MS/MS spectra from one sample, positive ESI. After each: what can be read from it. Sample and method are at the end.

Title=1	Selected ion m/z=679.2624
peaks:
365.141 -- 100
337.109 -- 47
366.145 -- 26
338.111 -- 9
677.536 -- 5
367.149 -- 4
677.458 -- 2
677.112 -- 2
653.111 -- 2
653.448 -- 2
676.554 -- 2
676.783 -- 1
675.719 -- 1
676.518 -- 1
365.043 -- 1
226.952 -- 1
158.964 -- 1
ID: Formula candidates: C33H43O15+ (score 0.37, explains 65%). RT = 637 s

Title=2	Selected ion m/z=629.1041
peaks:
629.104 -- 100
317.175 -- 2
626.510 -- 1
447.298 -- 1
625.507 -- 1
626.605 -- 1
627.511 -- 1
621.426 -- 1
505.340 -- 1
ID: Likely inorganic or metal-containing ion. A better scan would help confirm this. RT = 640 s

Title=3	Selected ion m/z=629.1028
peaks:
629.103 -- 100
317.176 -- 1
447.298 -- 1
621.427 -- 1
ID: Likely inorganic or metal-containing ion. A better scan would help confirm this. RT = 643 s

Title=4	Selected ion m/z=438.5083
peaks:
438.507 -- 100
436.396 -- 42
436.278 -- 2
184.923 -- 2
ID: Best ion formula, uncertain: C30H64N+. A better scan would help confirm this. RT = 645 s

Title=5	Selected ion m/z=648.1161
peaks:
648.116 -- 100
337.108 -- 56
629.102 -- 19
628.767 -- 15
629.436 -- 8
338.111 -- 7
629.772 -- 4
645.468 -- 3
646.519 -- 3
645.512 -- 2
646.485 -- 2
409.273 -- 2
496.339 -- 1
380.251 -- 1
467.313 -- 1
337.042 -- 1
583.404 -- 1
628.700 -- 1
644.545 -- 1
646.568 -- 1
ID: Formula candidates: C28H26NO17+ (score 0.10, explains 39%). RT = 650 s

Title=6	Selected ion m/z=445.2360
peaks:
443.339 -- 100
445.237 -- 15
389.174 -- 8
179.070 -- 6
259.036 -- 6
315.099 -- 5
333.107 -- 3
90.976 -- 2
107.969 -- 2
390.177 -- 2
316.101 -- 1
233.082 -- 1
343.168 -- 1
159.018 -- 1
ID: Best ion formula, uncertain: C20H39NaO7P+. A better scan would help confirm this. Some main peaks are unassigned, so the spectrum may be mixed. RT = 661 s

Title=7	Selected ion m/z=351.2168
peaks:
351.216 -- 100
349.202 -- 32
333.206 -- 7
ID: Best ion formula, uncertain: C18H32NaO5+. RT = 666 s

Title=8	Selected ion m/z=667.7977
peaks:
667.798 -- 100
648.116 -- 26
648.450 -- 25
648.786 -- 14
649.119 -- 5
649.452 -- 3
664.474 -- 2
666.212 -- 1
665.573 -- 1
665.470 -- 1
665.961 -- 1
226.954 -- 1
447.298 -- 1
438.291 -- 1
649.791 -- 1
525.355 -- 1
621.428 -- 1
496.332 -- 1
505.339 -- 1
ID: Likely inorganic or metal-containing ion. A better scan would help confirm this. RT = 667 s

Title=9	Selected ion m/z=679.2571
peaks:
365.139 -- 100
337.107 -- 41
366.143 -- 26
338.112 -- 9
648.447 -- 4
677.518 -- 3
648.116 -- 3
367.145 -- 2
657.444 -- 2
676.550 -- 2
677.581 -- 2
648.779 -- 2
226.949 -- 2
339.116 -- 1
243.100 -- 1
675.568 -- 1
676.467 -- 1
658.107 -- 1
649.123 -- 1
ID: Formula candidates: C33H43O15+ (score 0.37, explains 64%); C40H39O10+ (score 0.12, explains 64%). RT = 668 s

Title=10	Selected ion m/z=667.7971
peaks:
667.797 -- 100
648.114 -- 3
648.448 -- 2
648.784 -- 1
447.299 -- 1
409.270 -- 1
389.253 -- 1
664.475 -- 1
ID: Likely inorganic or metal-containing ion. A better scan would help confirm this. RT = 671 s

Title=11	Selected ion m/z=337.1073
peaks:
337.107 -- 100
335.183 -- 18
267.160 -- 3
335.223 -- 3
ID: Best ion formula, uncertain: C20H17O5+. RT = 672 s

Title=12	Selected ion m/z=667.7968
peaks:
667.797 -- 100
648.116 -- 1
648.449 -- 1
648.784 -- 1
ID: Likely inorganic or metal-containing ion. A better scan would help confirm this. RT = 672 s

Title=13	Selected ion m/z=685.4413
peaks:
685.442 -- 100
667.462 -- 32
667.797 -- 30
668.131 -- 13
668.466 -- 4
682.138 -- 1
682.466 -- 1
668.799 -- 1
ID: Best ion formula, uncertain: C42H63NaO4P+. Another ion of the same compound would help confirm this. RT = 679 s

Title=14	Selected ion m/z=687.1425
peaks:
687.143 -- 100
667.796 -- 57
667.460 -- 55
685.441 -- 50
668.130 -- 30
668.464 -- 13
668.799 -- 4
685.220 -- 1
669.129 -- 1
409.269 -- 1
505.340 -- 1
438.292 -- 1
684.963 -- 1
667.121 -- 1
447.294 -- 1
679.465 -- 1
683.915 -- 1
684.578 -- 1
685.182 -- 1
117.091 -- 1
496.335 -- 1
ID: Likely inorganic or metal-containing ion. A better scan would help confirm this. RT = 685 s

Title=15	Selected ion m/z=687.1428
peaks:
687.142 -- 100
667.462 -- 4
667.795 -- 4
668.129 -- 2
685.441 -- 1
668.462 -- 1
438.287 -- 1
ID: Likely inorganic or metal-containing ion. A better scan would help confirm this. RT = 690 s

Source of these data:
Species: Homo sapiens
Instrument: impact
This injection: material: Stool; method: C18 RP-UHPLC, positive mode, Bruker Maxis Impact
Project: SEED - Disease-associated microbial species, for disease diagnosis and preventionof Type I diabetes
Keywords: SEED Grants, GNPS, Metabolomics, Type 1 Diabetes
